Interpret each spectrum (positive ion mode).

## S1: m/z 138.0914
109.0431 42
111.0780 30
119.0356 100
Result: Ion formula probably C8H12NO+. Much of the strong signal is not assigned to this ion. Eluted at 1.3 min. Collision energy 15.

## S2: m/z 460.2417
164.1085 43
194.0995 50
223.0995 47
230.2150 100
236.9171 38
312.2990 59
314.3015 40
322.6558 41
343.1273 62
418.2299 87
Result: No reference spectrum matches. No confident formula. Neutral losses: C2H2O to 418.2299. Eluted at 8.7 min. Collision energy 15.

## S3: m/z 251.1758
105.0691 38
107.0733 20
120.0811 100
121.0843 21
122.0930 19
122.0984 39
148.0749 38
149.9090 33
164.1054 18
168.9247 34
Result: Ion formula probably C14H23N2O2+. Much of the strong signal is not assigned to this ion. Eluted at 3.1 min. Collision energy 15.

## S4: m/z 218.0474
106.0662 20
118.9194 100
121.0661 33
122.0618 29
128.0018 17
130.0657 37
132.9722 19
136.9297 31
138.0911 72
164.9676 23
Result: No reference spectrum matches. No confident formula. Neutral losses: SO3 to 138.0911. Fragments with one fitting formula: 130.0657 C9H8N+, 106.0662 C7H8N+. Often a marker: 130.0657 (indole methylene); isomers are possible. Eluted at 1.3 min. Collision energy 15.

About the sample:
MS platform: Waters SYNAPT G2-S
